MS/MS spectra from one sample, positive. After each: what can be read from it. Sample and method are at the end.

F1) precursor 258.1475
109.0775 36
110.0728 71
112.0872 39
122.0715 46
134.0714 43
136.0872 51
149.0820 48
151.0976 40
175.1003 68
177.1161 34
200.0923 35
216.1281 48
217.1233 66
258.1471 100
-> Small ions: 136.0872 C7H10N3+, 122.0715 C6H8N3+, 112.0872 C5H10N3+. Elutes at 577 s.

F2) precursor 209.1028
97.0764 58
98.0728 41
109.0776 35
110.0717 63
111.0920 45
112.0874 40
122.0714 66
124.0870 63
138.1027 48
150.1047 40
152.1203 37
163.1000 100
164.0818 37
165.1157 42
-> Tentative composition C9H13N4O2+. (p = 0.88). Elutes at 577 s.
Peak assignments: 97.0764: C5H9N2+; 110.0717: C5H8N3+ (loss of C4H5NO2); 111.0920: C6H11N2+ (loss of C3H2N2O2); 112.0874: C5H10N3+ (loss of C4H3NO2); 122.0714: C6H8N3+ (loss of C3H5NO2); 124.0870: C6H10N3+ (loss of C3H3NO2); 138.1027: C7H12N3+ (loss of C2HNO2); 164.0818: C8H10N3O+ (loss of CH3NO)

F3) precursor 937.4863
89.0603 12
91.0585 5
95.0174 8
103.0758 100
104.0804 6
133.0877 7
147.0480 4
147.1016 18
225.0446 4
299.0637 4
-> Small ions: 103.0758 C5H11O2+, 89.0603 C4H9O2+. Elutes at 580 s.

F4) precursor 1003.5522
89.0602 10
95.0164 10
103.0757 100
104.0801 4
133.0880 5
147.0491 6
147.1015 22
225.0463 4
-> Small ions: 103.0757 C5H11O2+, 89.0602 C4H9O2+. Elutes at 583 s.

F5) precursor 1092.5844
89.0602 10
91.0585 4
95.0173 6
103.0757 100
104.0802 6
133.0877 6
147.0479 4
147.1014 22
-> Small ions: 103.0757 C5H11O2+, 89.0602 C4H9O2+. Elutes at 584 s.

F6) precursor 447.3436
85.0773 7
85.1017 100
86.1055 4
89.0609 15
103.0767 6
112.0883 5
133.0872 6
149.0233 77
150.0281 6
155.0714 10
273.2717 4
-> Small ions: 155.0714 C8H11O3+, 85.1017 C6H13+. Elutes at 586 s.

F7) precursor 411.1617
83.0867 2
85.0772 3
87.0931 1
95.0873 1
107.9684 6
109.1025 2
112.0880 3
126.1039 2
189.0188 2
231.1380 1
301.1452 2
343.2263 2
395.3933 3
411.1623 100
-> Tentative composition C18H28NaO9+. Another ion of the same compound would help confirm this. Elutes at 588 s.

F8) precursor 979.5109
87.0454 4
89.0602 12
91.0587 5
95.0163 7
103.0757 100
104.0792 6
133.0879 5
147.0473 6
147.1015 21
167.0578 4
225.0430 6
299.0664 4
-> Small ions: 103.0757 C5H11O2+, 89.0602 C4H9O2+. Elutes at 588 s.

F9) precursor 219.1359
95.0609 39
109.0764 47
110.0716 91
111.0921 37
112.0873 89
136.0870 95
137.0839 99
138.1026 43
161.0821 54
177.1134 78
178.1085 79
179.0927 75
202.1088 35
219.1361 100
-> Composition C10H15N6+; not identified further. (p = 0.97). Elutes at 605 s.
Peak assignments: 95.0609: C5H7N2+; 109.0764: C6H9N2+; 110.0716: C5H8N3+; 111.0921: C6H11N2+; 112.0873: C5H10N3+; 136.0870: C7H10N3+ (loss of C3H5N3); 138.1026: C7H12N3+ (loss of C3H3N3); 161.0821: C8H9N4+ (loss of C2H6N2); 178.1085: C8H12N5+ (loss of C2H3N); 202.1088: C10H12N5+ (loss of NH3); 219.1361: C10H15N6+ precursor

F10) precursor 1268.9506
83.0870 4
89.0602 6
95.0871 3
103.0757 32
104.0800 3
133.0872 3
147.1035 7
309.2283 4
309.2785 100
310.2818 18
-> Small ions: 103.0757 C5H11O2+, 89.0602 C4H9O2+. Elutes at 609 s.

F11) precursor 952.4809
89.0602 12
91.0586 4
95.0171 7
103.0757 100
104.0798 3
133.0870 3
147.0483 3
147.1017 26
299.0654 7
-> Small ions: 103.0757 C5H11O2+, 89.0602 C4H9O2+. Elutes at 610 s.

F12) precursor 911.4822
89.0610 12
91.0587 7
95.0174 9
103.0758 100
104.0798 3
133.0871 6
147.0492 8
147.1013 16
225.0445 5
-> Small ions: 133.0871 C6H13O3+, 103.0758 C5H11O2+. Elutes at 616 s.

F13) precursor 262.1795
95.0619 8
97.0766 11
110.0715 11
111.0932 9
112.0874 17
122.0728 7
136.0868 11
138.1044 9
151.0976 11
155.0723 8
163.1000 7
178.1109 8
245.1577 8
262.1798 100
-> Small ions: 112.0874 C5H10N3+, 97.0766 C5H9N2+. Elutes at 620 s.

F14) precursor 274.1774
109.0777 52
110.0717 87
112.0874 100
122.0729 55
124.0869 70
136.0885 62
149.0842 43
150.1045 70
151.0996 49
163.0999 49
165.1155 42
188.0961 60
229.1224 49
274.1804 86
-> Small ions: 124.0869 C6H10N3+, 112.0874 C5H10N3+, 110.0717 C5H8N3+. Possible markers: 110.0717 (histidine immonium). Elutes at 622 s.

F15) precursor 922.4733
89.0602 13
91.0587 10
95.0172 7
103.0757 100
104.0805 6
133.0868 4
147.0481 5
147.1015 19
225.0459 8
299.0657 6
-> Small ions: 103.0757 C5H11O2+, 89.0602 C4H9O2+. Elutes at 629 s.

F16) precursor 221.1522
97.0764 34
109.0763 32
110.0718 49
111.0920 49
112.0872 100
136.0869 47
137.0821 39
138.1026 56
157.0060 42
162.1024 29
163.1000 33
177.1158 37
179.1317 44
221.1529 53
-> Small ions: 138.1026 C7H12N3+, 136.0869 C7H10N3+, 112.0872 C5H10N3+, 110.0718 C5H8N3+. Possible markers: 110.0718 (histidine immonium). Elutes at 641 s.

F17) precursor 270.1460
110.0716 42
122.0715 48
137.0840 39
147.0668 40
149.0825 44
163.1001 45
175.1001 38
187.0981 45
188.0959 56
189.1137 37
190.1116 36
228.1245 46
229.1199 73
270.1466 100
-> Small ions: 122.0715 C6H8N3+, 110.0716 C5H8N3+. Possible markers: 110.0716 (histidine immonium). Elutes at 644 s.

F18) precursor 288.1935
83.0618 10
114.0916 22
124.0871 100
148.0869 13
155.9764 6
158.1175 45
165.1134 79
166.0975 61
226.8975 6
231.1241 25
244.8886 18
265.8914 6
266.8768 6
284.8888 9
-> Small ions: 124.0871 C6H10N3+, 114.0916 C6H12NO+. Elutes at 659 s.

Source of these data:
Source: Homo sapiens
MS platform: Q Exactive
Preparation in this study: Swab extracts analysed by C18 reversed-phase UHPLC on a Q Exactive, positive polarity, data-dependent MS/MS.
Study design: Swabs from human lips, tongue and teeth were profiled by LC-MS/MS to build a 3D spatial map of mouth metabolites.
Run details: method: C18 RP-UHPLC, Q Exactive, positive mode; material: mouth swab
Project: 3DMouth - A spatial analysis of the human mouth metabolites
Tags: Human, Swab, Mouth, Teeth
Accession: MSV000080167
